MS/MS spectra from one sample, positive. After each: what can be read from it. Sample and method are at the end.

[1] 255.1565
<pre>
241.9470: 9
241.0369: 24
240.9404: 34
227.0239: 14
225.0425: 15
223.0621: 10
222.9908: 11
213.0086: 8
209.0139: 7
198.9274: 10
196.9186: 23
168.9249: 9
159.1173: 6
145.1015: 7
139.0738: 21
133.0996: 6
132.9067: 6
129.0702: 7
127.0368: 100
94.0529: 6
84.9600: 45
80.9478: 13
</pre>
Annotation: Unassigned. The spectrum may be mixed. Retention 672 s. Energy setting: 32.

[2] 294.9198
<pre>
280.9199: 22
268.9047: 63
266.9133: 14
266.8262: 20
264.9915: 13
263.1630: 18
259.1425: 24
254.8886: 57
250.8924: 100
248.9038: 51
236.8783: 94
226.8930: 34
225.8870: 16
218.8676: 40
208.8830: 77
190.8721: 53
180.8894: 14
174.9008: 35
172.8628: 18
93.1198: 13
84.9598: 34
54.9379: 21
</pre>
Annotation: Reads as inorganic or metal-containing ion. Retention 672 s. Energy setting: 32.

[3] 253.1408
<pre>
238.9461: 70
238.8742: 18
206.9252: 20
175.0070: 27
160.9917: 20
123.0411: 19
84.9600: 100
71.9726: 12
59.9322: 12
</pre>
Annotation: Reads as inorganic or metal-containing ion. The spectrum may be mixed. Retention 672 s. Energy setting: 32.

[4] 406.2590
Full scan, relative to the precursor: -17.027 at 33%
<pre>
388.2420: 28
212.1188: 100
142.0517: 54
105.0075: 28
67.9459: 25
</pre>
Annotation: Ion formula probably C23H36NO5+. This scan alone may not settle the call. Retention 673 s. Energy setting: 32.

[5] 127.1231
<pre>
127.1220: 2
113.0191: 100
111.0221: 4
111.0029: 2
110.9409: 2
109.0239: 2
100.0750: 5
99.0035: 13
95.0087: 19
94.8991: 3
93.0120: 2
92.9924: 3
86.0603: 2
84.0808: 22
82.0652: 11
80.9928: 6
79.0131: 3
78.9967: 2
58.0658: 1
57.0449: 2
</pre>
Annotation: Small ions: 84.0808 C5H10N+, 82.0652 C5H8N+. Often a marker: 84.0808 (lysine or pipecolate immonium); isomers are possible. The spectrum may be mixed. Retention 673 s. Energy setting: 32.

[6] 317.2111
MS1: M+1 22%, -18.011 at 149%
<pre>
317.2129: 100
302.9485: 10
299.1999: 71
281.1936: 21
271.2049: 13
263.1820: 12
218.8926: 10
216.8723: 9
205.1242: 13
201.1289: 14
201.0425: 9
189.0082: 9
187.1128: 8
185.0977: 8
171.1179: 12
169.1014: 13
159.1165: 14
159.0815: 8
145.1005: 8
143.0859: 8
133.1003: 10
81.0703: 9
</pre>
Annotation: The ion is C20H29O3+. Retention 673 s. Energy setting: 32.

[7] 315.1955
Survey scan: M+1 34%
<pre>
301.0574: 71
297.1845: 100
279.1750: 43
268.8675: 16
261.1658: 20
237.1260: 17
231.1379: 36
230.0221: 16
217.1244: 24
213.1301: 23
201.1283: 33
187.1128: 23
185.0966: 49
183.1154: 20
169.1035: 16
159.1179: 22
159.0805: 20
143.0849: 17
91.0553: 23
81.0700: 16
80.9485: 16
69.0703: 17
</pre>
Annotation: Precursor loses H2O to 297.1845, 2 H2O to 279.1750. Small ions: 81.0700 C6H9+, 69.0703 C5H9+. Retention 673 s. Energy setting: 32.

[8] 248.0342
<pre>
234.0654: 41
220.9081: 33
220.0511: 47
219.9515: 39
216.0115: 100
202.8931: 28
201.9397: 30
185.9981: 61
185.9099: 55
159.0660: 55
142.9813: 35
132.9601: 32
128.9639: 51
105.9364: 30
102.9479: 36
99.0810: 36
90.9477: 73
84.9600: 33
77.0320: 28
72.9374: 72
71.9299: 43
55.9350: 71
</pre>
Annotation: Reads as inorganic or metal-containing ion. Retention 674 s. Energy setting: 32.

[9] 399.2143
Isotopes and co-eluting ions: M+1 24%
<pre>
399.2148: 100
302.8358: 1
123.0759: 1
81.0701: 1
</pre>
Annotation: Ion formula probably C22H32NaO5+. Retention 674 s. Energy setting: 32.

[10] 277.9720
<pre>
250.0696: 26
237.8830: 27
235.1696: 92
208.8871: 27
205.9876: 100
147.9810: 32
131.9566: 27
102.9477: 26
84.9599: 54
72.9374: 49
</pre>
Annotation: Reads as inorganic or metal-containing ion. This scan alone may not settle the call. Retention 674 s. Energy setting: 32.

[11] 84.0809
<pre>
84.0809: 100 = C5H10N+ (precursor)
82.0652: 1
71.9521: 28
70.9802: 1
69.0577: 2
67.0545: 1 = C5H7+ (NH3 lost)
57.0702: 1
56.9651: 9
56.0498: 33 = C3H6N+ (C2H4 lost)
55.0546: 5 = C4H7+ (CH3N lost)
53.0026: 1
</pre>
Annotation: The ion is C5H10N+. This scan alone may not settle the call. The spectrum may be mixed. Retention 674 s. Energy setting: 32.
Ranked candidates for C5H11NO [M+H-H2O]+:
N-Butylformamide, CCCCNC=O: 8%
Pentanamide, CCCCC(N)=O: 4%
N-Isobutylformamide, CC(C)CNC=O: 3%
Diethylformamide, CCN(C=O)CC: 3%
not listed: 82%

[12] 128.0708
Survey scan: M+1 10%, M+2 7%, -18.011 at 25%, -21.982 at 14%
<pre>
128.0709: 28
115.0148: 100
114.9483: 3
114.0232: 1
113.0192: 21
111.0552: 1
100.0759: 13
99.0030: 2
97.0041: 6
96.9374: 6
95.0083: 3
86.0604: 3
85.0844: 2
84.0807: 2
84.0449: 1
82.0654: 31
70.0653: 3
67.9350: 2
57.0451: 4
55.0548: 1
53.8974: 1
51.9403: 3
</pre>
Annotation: The ion is C6H10NO2+. This scan alone may not settle the call. Some main peaks are unassigned, so the spectrum may be mixed. Retention 674 s. Energy setting: 32.

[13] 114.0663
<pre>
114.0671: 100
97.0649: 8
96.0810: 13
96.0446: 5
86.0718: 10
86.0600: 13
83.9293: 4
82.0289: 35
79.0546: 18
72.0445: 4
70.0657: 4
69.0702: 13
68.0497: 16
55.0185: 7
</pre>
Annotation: Ion formula probably C4H8N3O+. The spectrum may be mixed. Retention 674 s. Energy setting: 32.

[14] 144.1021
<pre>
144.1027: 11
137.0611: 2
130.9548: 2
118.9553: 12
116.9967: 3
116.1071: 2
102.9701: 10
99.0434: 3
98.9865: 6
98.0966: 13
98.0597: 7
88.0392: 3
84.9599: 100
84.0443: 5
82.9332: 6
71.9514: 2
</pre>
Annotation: The ion is C7H14NO2+. Some main peaks are unassigned, so the spectrum may be mixed. The spectrum may be mixed. Retention 674 s. Energy setting: 32.

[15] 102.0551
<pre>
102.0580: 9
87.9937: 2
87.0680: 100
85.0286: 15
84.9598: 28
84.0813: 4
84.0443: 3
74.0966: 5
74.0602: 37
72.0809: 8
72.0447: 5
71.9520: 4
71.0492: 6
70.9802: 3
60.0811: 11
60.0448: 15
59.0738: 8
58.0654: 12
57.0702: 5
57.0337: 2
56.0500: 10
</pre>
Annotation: Likely formula C4H7NO2 ([M+H]+, ion C4H8NO2+). The spectrum may be mixed. Retention 674 s. Energy setting: 32.

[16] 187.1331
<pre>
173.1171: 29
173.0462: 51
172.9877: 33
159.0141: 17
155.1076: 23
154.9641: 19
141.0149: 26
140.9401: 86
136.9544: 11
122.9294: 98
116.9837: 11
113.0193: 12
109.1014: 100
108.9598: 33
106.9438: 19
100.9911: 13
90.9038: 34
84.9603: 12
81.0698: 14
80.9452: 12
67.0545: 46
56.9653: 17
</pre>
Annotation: Likely formula C10H18O3 ([M+H]+, ion C10H19O3+). Some main peaks are unassigned, so the spectrum may be mixed. The spectrum may be mixed. Retention 674 s. Energy setting: 32.

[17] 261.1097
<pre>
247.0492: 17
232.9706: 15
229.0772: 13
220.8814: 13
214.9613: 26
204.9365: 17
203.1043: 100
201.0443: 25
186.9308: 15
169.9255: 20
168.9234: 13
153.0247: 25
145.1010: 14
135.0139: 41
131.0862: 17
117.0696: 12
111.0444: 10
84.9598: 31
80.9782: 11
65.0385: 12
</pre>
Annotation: Small ions: 145.1010 C11H13+, 117.0696 C9H9+, 111.0444 C6H7O2+, 65.0385 C5H5+. The spectrum may be mixed. Retention 675 s. Energy setting: 32.

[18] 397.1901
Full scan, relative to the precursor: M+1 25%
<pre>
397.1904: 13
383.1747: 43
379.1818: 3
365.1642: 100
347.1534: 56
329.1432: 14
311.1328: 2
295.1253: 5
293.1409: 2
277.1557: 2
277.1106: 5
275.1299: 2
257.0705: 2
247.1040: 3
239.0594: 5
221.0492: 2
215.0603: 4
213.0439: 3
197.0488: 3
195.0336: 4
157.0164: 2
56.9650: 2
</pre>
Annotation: Precursor loses CH4O to 365.1642. Retention 675 s. Energy setting: 32.

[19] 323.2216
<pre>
308.9360: 73
305.2094: 91
291.1979: 49
273.1848: 98 = C18H25O2+ (CH6O2 lost)
245.1899: 99 = C17H25O+ (C2H6O3 lost)
227.1791: 80 = C17H23+ (C2H8O4 lost)
220.8833: 28
218.8679: 80
217.1946: 34 = C16H25+ (C3H6O4 lost)
208.8834: 100
206.8674: 31
190.8742: 37
185.1325: 31
171.1165: 38 = C13H15+ (C6H16O4 lost)
157.1012: 36 = C12H13+ (C7H18O4 lost)
147.0804: 28 = C10H11O+ (C9H20O3 lost)
143.0853: 28 = C11H11+ (C8H20O4 lost)
133.1015: 29 = C10H13+ (C9H18O4 lost)
131.0863: 53 = C10H11+ (C9H20O4 lost)
119.0849: 47 = C9H11+
93.0701: 28 = C7H9+
91.0538: 29 = C7H7+
</pre>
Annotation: The ion is C19H31O4+. The spectrum may be mixed. Retention 676 s. Energy setting: 32.

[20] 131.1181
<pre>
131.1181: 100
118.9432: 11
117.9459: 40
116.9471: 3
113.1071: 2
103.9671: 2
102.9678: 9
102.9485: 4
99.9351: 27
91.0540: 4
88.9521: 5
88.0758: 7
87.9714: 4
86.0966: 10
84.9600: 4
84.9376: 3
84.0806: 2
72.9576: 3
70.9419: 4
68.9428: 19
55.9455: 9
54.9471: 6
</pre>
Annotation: Reads as inorganic or metal-containing ion. The spectrum may be mixed. Retention 676 s. Energy setting: 32.

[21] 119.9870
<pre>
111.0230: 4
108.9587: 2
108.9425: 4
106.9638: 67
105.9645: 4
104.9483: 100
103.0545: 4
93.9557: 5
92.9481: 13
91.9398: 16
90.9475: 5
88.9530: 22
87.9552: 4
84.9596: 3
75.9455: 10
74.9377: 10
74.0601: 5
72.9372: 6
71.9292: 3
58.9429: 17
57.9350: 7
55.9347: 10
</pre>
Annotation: Reads as inorganic or metal-containing ion. The spectrum may be mixed. Retention 676 s. Energy setting: 32.

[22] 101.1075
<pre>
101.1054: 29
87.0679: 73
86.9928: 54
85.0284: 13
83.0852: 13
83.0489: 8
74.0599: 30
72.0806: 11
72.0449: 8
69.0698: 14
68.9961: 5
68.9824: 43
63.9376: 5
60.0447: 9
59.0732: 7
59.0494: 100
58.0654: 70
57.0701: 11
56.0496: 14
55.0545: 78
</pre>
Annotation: The ion is C5H13N2+. Another ion of the same compound would help confirm this. Some main peaks are unassigned, so the spectrum may be mixed. The spectrum may be mixed. Retention 676 s. Energy setting: 32.

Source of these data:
Organism: Homo sapiens
MS platform: Thermo Q Exactive HF-X Orbitrap
Preparation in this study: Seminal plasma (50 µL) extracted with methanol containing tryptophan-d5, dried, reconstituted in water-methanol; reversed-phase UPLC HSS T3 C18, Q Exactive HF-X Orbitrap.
Clinical group: low semen quality
Material: seminal plasma
Birth outcome: Not-live birth
Run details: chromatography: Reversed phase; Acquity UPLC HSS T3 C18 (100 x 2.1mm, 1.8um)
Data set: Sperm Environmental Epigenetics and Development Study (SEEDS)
